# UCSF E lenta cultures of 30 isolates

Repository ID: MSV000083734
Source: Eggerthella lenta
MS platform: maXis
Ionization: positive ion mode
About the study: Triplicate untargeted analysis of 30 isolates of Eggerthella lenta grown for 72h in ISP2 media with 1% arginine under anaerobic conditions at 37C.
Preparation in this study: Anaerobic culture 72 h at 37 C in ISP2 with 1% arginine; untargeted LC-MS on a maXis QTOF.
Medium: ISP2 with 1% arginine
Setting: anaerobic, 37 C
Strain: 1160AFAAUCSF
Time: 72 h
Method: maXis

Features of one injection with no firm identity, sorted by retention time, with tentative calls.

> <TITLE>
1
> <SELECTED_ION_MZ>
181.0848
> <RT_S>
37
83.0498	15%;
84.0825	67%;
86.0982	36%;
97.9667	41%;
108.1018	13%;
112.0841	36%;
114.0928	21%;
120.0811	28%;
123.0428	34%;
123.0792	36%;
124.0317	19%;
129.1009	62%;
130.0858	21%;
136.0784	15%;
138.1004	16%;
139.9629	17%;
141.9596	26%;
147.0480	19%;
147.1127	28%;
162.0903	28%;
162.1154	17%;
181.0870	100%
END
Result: By mass alone: 120.0811 C8H10N+, 83.0498 C5H7O+. Possible markers: 120.0811 (phenylalanine immonium).

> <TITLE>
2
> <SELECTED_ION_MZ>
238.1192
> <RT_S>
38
84.0810	12% C5H10N+ (loss of C6H6N2O3);
86.0960	26% C5H12N+ (loss of C6H4N2O3);
98.0608	12% C5H8NO+ (loss of C6H8N2O2);
110.0706	14% C5H8N3+ (loss of C6H8O3);
112.0887	17%;
120.0829	15%;
124.1117	18% C8H14N+ (loss of C3H2N2O3);
125.0704	23% C6H9N2O+ (loss of C5H7NO2);
129.1033	22% C6H13N2O+ (loss of C5H3NO2);
149.0952	14% C8H11N3+•;
152.1074	12% C9H14NO+ (loss of C2H2N2O2);
157.1096	46%;
167.1202	12%;
169.1297	12%;
178.0980	15% C9H12N3O+ (loss of C2H4O2);
192.0641	13%;
195.1135	100% C10H15N2O2+ (loss of HNCO);
196.1169	22%;
211.1597	12%;
228.1460	15%;
228.1814	42%;
238.1180	66% precursor
END
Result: Tentative composition C11H16N3O3+. Another ion of the same compound would help confirm this.

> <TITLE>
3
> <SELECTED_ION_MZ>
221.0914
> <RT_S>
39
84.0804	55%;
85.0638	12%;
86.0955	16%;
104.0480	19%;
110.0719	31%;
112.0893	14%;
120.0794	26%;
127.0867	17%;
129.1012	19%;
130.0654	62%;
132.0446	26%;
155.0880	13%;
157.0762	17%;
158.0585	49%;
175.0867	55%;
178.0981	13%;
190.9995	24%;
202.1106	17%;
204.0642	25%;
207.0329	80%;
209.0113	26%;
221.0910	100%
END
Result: Ion C11H13N2O3+, likely [M+H]+ of C11H12N2O3; structure open.

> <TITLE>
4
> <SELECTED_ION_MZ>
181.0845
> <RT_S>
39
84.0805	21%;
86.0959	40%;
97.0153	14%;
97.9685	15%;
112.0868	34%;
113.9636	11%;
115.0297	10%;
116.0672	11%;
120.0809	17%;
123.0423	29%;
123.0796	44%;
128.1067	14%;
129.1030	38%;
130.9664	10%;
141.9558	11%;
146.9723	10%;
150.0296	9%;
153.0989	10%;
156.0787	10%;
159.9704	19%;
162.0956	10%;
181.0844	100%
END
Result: By mass alone: 120.0809 C8H10N+, 112.0868 C5H10N3+. Possible markers: 120.0809 (phenylalanine immonium).

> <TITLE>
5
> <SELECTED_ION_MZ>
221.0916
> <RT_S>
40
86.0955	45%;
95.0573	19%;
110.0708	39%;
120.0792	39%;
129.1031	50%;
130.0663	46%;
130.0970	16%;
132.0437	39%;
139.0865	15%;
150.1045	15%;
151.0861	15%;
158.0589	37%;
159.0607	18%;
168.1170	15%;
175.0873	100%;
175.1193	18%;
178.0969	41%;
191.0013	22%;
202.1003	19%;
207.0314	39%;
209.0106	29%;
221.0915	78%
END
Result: The ion is C11H13N2O3+. A better scan would help confirm this.

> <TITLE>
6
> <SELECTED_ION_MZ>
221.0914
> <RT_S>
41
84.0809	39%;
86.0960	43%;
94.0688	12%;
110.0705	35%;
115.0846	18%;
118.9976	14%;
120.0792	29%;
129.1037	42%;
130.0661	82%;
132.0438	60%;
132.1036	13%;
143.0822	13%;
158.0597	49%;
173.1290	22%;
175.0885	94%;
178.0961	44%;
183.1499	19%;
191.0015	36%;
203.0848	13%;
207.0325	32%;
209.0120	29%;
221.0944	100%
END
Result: By mass alone: 130.0661 C9H8N+, 84.0809 C5H10N+. Possible markers: 130.0661 (indole methylene), 84.0809 (lysine or pipecolate immonium).

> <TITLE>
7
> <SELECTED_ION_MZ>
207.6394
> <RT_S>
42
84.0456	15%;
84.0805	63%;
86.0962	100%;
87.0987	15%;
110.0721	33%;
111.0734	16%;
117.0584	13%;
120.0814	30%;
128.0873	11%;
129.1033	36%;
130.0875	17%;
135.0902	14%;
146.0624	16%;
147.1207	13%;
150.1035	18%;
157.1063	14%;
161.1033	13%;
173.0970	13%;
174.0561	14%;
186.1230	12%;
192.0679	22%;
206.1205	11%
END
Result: No confident match or formula.

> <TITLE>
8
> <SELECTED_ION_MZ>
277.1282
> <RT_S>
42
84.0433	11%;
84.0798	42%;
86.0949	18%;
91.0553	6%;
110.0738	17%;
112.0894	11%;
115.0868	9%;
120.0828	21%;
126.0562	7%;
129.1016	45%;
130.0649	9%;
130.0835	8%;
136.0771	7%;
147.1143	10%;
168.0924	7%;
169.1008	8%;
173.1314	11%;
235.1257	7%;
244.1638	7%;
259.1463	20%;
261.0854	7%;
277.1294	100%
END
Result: Tentative composition C11H18N4NaO3+. Another ion of the same compound would help confirm this.

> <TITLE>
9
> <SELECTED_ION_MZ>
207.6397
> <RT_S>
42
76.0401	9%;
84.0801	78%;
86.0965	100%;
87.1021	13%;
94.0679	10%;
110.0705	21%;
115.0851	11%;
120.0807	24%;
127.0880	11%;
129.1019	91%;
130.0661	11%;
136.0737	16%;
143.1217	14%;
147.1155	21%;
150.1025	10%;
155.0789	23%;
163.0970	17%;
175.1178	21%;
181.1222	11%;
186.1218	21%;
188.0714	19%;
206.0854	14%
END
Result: Unassigned.

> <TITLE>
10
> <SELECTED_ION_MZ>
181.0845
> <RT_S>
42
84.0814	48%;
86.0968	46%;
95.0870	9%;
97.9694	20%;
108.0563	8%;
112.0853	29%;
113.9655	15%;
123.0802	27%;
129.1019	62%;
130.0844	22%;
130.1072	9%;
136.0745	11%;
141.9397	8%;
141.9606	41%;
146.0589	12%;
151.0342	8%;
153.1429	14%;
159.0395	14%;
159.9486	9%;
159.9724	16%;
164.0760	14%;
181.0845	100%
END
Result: Not annotated.

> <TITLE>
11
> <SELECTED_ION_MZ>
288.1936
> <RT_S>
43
81.0428	8%;
84.0799	32% C5H10N+;
86.0960	100% C5H12N+;
93.0450	11% C5H5N2+ (loss of C8H21NO4);
110.0710	25% C5H8N3+ (loss of C8H18O4);
115.0866	9% C5H11N2O+ (loss of C8H15NO3);
124.0739	8%;
127.0367	11%;
129.1023	24% C6H13N2O+ (loss of C7H13NO3);
136.0723	25% C3H10N3O3+ (loss of C10H16O);
147.1118	9%;
153.0642	9%;
156.0753	11%;
159.0757	9% C6H11N2O3+ (loss of C7H15NO);
165.0551	9%;
175.1114	24% C12H15O+ (loss of CH11N3O3);
181.0983	32%;
185.1647	34% C10H21N2O+ (loss of C3H5NO3);
186.1686	10%;
205.1015	11%;
213.1587	23%;
229.1051	16%
END
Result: Tentative composition C13H26N3O4+. A better scan would help confirm this.

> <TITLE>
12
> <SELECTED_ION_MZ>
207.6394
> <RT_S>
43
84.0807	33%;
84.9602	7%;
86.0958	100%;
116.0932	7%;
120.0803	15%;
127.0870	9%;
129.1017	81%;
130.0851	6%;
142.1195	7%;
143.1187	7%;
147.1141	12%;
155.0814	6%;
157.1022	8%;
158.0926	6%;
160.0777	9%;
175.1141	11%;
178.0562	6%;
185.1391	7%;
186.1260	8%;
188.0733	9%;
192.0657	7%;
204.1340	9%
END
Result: Unknown.

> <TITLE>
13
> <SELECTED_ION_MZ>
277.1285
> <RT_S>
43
83.0631	7%;
84.0801	57% C5H10N+ (loss of C6H8N3NaO3);
85.0823	7%;
86.0958	29% C5H12N+ (loss of C6H6N3NaO3);
110.0707	23% C5H8N3+ (loss of C6H10NNaO3);
116.0714	7% C5H10NO2+ (loss of C6H8N3NaO);
120.0815	37% C8H10N+ (loss of C3H8N3NaO3);
129.1020	53% C6H13N2O+ (loss of C5H5N2NaO2);
130.0919	10%;
136.0745	8%;
145.0907	8%;
147.1143	12%;
150.0583	9%;
156.0746	23% C4H11N3NaO2+ (loss of C7H7NO);
161.0626	7%;
166.0887	7%;
167.0953	9% C9H13NO2+•;
186.1257	22%;
240.1389	8%;
259.1434	24%;
270.1894	8%;
277.1286	100% precursor
END
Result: Tentative composition C11H18N4NaO3+. Another ion of the same compound would help confirm this.

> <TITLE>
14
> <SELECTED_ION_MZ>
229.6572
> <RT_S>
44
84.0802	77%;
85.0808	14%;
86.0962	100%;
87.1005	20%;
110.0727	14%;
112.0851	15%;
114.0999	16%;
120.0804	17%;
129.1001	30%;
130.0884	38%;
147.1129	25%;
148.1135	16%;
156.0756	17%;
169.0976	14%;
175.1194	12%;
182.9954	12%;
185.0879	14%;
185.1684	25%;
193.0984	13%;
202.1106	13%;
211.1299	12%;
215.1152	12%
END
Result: Unknown.

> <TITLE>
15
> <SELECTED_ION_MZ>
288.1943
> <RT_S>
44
84.0439	6% C4H6NO+;
84.0789	17%;
86.0956	100% C5H12N+;
87.0793	6%;
99.0564	6% C4H7N2O+ (loss of C9H19NO3);
112.0513	15% C4H6N3O+ (loss of C9H20O3);
112.0865	6% C5H10N3+ (loss of C8H16O4);
116.0703	8% C5H10NO2+ (loss of C8H16N2O2);
120.0816	26% C8H10N+ (loss of C5H16N2O4);
127.0376	14% C4H5N3O2+•;
129.1043	16%;
130.0470	7%;
136.0597	9% C4H10NO4+ (loss of C9H16N2);
136.0754	6% C8H10NO+ (loss of C5H16N2O3);
171.1161	7%;
174.1277	6% C12H16N+ (loss of CH10N2O4);
175.1106	14% C10H13N3+•;
181.0989	11%;
185.1652	49% C10H21N2O+ (loss of C3H5NO3);
187.1424	7%;
189.1224	13%;
213.1610	21% C11H21N2O2+ (loss of C2H5NO2)
END
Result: Tentative composition C13H26N3O4+.

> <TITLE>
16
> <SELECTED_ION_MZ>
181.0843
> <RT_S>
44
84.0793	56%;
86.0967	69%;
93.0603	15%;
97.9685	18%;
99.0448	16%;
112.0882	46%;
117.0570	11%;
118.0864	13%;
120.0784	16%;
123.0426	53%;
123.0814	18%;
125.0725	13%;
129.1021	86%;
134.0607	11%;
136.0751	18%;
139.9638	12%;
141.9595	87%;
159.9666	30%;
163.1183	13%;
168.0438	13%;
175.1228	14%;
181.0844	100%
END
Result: By mass alone: 118.0864 C5H12NO2+, 99.0448 C5H7O2+.

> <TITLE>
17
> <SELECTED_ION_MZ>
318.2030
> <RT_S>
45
84.0800	55% C5H10N+;
86.0969	77% C5H12N+;
88.0378	11%;
91.0536	11% C7H7+;
110.0712	46% C5H8N3+;
112.0876	17% C5H10N3+;
114.1016	18%;
120.0782	13%;
126.0546	11% C6H8NO2+ (loss of C8H20N2O3);
129.1018	26% C6H13N2O+ (loss of C8H15NO4);
136.0748	20%;
156.0777	12% C6H10N3O2+ (loss of C8H18O3);
159.0929	12% C10H11N2+ (loss of C4H17NO5);
185.1650	100% C10H21N2O+ (loss of C4H7NO4);
186.1720	29%;
200.0698	11%;
213.1582	65%;
217.1173	15%;
231.1322	11%;
286.1794	11%;
316.1787	13%;
316.2050	14%
END
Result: Tentative composition C14H28N3O5+.
Possible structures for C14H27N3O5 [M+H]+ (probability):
- Leu-Val-Ser, CC(C)CC(N)C(=O)NC(C(=O)NC(CO)C(=O)O)C(C)C 0.13
- Val-Ile-Ser, CCC(C)C(NC(=O)C(N)C(C)C)C(=O)NC(CO)C(=O)O 0.10
- Val-Leu-Ser, CC(C)CC(NC(=O)C(N)C(C)C)C(=O)NC(CO)C(=O)O 0.09
- Ile-Val-Ser, CCC(C)C(N)C(=O)NC(C(=O)NC(CO)C(=O)O)C(C)C 0.07
- not listed 0.61

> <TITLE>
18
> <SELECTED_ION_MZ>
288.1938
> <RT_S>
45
84.0454	7% C4H6NO+;
84.0793	21%;
86.0957	100% C5H12N+;
87.1011	7%;
110.0711	14% C5H8N3+ (loss of C8H18O4);
112.0493	19%;
115.0871	6% C5H11N2O+ (loss of C8H15NO3);
120.0791	11%;
127.0412	10%;
129.1032	22% C6H13N2O+ (loss of C7H13NO3);
136.0624	22% C7H8N2O+•;
143.1183	6% C7H15N2O+ (loss of C6H11NO3);
171.1510	8%;
175.1120	19% C12H15O+ (loss of CH11N3O3);
177.0889	6%;
185.1650	58% C10H21N2O+ (loss of C3H5NO3);
187.1447	6% C9H19N2O2+ (loss of C4H7NO2);
199.1442	11% C10H19N2O2+ (loss of C3H7NO2);
213.1588	40% C11H21N2O2+ (loss of C2H5NO2);
214.1673	7%;
215.1439	6%;
254.1244	7%
END
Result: Ion C13H26N3O4+, likely [M+H]+ of C13H25N3O4; structure open.

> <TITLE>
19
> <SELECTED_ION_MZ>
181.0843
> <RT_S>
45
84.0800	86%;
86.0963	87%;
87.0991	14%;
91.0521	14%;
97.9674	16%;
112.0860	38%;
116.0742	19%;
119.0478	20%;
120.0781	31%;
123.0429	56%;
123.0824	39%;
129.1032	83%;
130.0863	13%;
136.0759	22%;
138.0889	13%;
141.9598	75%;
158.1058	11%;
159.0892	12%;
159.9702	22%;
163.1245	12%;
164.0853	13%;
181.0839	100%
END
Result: Not annotated.

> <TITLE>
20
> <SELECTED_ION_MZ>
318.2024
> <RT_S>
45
84.0803	41% C5H10N+;
86.0964	100% C5H12N+;
110.0694	21%;
120.0796	15%;
129.1008	32%;
130.0877	14%;
136.0753	22% C8H10NO+ (loss of C6H18N2O4);
169.0950	10%;
173.1310	23%;
175.1161	17%;
185.1651	66% C10H21N2O+ (loss of C4H7NO4);
186.1712	17%;
187.1105	11% C11H13N3+•;
194.0834	10%;
201.1248	10% C9H17N2O3+ (loss of C5H11NO2);
205.1133	10%;
213.1599	54% C11H21N2O2+ (loss of C3H7NO3);
214.1590	17%;
217.1154	18%;
230.1542	9%;
303.1542	9%;
316.6659	9%
END
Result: Tentative composition C14H28N3O5+.
Possible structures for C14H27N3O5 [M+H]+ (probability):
- Val-Leu-Ser, CC(C)CC(NC(=O)C(N)C(C)C)C(=O)NC(CO)C(=O)O 0.10
- Leu-Val-Ser, CC(C)CC(N)C(=O)NC(C(=O)NC(CO)C(=O)O)C(C)C 0.09
- Val-Ile-Ser, CCC(C)C(NC(=O)C(N)C(C)C)C(=O)NC(CO)C(=O)O 0.08
- Ile-Val-Ser, CCC(C)C(N)C(=O)NC(C(=O)NC(CO)C(=O)O)C(C)C 0.05
- Leu-Ser-Val, CC(C)CC(N)C(=O)NC(CO)C(=O)NC(C(=O)O)C(C)C 0.04
- not listed 0.64

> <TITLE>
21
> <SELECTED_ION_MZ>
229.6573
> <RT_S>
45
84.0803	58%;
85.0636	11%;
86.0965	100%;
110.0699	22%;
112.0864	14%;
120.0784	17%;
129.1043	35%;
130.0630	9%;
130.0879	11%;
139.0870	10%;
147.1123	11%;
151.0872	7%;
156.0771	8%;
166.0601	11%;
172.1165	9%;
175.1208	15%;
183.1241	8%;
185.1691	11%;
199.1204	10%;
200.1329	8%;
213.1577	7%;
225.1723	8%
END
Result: Not annotated.

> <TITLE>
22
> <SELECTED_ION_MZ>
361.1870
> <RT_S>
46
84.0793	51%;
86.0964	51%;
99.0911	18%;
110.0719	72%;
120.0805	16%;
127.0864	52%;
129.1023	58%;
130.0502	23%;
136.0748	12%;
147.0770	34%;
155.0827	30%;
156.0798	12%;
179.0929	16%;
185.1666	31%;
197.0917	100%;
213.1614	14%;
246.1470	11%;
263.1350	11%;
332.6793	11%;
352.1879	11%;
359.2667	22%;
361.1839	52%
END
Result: By mass alone: 130.0502 C5H8NO3+, 120.0805 C8H10N+, 99.0911 C5H11N2+, 86.0964 C5H12N+. Possible markers: 120.0805 (phenylalanine immonium), 86.0964 (leucine or isoleucine immonium). Formula candidates: C18H25N4O4+ (score 0.14, explains 74%).
